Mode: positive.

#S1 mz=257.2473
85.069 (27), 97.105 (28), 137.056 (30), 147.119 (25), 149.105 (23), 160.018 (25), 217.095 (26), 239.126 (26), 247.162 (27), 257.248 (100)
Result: Best ion formula, uncertain: C16H33O2+. Some main peaks are unassigned, so the spectrum may be mixed. RT = 3.5 min

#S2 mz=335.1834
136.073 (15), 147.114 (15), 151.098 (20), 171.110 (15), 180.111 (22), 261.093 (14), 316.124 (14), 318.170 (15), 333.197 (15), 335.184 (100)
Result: Best ion formula, uncertain: C17H28NaO5+. This scan alone may not settle the call. Some main peaks are unassigned, so the spectrum may be mixed. RT = 3.5 min

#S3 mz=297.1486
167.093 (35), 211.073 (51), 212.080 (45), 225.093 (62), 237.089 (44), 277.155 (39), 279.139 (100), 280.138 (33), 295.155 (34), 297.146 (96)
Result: Precursor loses H2O to 279.139. No confident formula. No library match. RT = 3.5 min

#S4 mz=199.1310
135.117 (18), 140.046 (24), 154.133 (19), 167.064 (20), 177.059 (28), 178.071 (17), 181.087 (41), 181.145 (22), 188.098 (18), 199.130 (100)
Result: No confident formula. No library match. RT = 3.5 min

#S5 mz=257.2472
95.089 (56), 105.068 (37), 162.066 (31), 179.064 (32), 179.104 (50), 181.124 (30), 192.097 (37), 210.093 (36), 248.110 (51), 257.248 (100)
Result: Best ion formula, uncertain: C16H33O2+. Some main peaks are unassigned, so the spectrum may be mixed. RT = 3.5 min

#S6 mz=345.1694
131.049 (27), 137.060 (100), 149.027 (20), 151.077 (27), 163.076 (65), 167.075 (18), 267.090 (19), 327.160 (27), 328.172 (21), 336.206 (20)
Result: Ion C20H25O5+, likely [M+H]+ of C20H24O5; structure open. Some main peaks are unassigned, so the spectrum may be mixed. RT = 3.5 min

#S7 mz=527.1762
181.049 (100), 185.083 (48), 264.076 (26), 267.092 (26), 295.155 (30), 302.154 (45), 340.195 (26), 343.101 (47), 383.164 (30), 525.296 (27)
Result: Ion formula C24H31O13+; adduct and structure open. This scan alone may not settle the call. RT = 3.5 min

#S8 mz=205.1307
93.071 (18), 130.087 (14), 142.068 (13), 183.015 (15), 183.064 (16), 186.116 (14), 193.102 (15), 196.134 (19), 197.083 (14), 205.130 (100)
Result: Ion formula C10H18N2NaO+; adduct and structure open. This scan alone may not settle the call. Some main peaks are unassigned, so the spectrum may be mixed. RT = 3.6 min

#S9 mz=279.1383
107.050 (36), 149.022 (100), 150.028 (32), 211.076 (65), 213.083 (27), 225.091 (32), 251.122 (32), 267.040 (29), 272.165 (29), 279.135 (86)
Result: Best ion formula, uncertain: C19H19O2+. This scan alone may not settle the call. Some main peaks are unassigned, so the spectrum may be mixed. RT = 3.6 min

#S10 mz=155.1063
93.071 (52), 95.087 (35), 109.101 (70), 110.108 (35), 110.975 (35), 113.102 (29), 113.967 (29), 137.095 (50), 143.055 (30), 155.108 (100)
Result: Ion formula C9H15O2+; adduct and structure open. RT = 3.6 min

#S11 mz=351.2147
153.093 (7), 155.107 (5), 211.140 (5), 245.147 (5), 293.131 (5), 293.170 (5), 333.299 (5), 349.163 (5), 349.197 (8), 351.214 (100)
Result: Best ion formula, uncertain: C20H31O5+. This scan alone may not settle the call. RT = 3.6 min

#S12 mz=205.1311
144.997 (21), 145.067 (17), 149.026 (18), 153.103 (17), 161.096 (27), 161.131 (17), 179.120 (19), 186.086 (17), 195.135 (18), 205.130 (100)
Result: Best ion formula, uncertain: C10H18N2NaO+. This scan alone may not settle the call. Some main peaks are unassigned, so the spectrum may be mixed. RT = 3.6 min

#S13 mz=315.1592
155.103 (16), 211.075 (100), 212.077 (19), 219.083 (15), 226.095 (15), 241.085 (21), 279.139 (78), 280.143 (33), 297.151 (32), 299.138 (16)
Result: Ion C19H23O4+, likely [M+H]+ of C19H22O4; structure open. RT = 3.6 min

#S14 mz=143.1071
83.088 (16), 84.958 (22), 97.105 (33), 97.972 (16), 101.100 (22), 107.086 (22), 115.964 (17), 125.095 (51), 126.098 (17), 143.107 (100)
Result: Ion formula C8H15O2+; adduct and structure open. This scan alone may not settle the call. RT = 3.6 min

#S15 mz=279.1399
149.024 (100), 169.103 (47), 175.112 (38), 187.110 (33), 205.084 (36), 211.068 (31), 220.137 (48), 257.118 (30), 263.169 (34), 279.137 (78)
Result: Best ion formula, uncertain: C19H19O2+. This scan alone may not settle the call. Some main peaks are unassigned, so the spectrum may be mixed. RT = 3.6 min

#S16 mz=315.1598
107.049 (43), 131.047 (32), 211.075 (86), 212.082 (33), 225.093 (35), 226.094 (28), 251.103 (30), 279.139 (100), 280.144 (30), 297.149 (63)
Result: Ion C19H23O4+, likely [M+H]+ of C19H22O4; structure open. RT = 3.6 min

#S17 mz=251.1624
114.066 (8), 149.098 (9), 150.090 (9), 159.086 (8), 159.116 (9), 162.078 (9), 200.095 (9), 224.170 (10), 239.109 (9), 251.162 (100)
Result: Best ion formula, uncertain: C13H24NaO3+. This scan alone may not settle the call. RT = 3.6 min

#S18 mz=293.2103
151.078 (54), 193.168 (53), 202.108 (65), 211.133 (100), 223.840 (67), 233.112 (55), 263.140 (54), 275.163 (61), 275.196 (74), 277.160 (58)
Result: Best ion formula, uncertain: C18H29O3+. This scan alone may not settle the call. Some main peaks are unassigned, so the spectrum may be mixed. RT = 3.6 min

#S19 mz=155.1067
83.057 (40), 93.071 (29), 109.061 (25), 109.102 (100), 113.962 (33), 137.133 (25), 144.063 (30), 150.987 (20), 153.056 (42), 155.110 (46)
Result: Ion C9H15O2+, likely [M+H]+ of C9H14O2; structure open. RT = 3.6 min

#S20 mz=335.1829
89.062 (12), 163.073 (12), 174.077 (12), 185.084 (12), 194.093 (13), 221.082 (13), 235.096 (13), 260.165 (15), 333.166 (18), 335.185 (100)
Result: Best ion formula, uncertain: C17H28NaO5+. This scan alone may not settle the call. Some main peaks are unassigned, so the spectrum may be mixed. RT = 3.6 min

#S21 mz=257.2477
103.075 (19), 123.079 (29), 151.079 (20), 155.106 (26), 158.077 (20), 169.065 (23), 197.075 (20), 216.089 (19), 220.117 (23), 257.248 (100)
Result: Best ion formula, uncertain: C16H33O2+. Some main peaks are unassigned, so the spectrum may be mixed. RT = 3.6 min

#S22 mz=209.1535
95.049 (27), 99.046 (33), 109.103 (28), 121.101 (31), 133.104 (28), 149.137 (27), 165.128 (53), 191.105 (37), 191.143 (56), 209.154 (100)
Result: Ion formula C13H21O2+; adduct and structure open. Some main peaks are unassigned, so the spectrum may be mixed. RT = 3.6 min

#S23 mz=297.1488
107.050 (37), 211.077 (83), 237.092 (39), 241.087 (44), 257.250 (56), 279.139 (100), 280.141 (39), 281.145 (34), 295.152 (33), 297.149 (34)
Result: Ion formula C19H21O3+; adduct and structure open. RT = 3.6 min

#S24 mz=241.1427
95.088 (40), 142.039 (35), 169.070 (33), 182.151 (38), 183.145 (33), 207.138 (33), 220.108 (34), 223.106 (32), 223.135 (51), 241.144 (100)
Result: Best ion formula, uncertain: C13H21O4+. This scan alone may not settle the call. Some main peaks are unassigned, so the spectrum may be mixed. RT = 3.7 min

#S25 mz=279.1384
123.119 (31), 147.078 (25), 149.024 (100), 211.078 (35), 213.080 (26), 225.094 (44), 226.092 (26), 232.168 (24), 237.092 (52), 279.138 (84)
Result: Best ion formula, uncertain: C19H19O2+. This scan alone may not settle the call. Some main peaks are unassigned, so the spectrum may be mixed. RT = 3.7 min

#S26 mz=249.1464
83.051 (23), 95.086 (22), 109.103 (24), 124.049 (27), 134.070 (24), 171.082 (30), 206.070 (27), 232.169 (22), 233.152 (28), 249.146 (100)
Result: Best ion formula, uncertain: C13H22NaO3+. This scan alone may not settle the call. RT = 3.7 min

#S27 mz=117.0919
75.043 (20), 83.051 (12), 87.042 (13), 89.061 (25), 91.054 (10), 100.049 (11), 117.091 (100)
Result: Ion formula C6H13O2+; adduct and structure open. This scan alone may not settle the call. RT = 3.7 min

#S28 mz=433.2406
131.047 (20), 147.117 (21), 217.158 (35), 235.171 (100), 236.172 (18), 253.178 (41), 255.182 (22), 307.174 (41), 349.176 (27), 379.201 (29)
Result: Precursor loses C6H12O6 to 253.178. By mass alone: 147.117 C11H15+. No confident formula. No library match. RT = 3.7 min

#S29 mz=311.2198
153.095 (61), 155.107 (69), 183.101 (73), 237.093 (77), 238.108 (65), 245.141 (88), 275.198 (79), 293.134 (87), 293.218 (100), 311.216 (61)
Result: Ion formula C18H31O4+; adduct and structure open. This scan alone may not settle the call. Some main peaks are unassigned, so the spectrum may be mixed. RT = 3.7 min

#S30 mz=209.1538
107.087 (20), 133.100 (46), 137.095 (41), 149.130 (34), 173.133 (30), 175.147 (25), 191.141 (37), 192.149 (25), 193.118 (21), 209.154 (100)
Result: Ion formula C13H21O2+; adduct and structure open. This scan alone may not settle the call. RT = 3.7 min

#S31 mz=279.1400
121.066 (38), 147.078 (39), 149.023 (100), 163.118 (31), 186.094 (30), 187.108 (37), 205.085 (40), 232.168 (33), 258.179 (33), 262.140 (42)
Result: By mass alone: 121.066 C8H9O+. No confident formula. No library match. RT = 3.7 min

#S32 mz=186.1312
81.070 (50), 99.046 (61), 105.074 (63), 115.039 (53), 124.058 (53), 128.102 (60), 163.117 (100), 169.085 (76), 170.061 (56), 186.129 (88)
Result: By mass alone: 81.070 C6H9+. No confident formula. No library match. RT = 3.7 min

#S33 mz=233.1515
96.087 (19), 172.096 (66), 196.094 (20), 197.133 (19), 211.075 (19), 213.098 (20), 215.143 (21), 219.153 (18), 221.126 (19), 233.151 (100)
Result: Ion formula C13H22NaO2+; adduct and structure open. This ion alone may not settle the call. Some main peaks are unassigned, so the spectrum may be mixed. RT = 3.7 min

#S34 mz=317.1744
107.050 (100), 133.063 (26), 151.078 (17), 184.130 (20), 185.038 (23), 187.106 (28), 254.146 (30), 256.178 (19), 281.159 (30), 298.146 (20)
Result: Best ion formula, uncertain: C19H25O4+. Some main peaks are unassigned, so the spectrum may be mixed. RT = 3.7 min

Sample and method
Source: Homo sapiens
MS platform: maXis
Preparation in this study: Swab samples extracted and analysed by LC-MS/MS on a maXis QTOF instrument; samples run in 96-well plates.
Material: skin of right hand
Study: Amazon skin and environmental samples
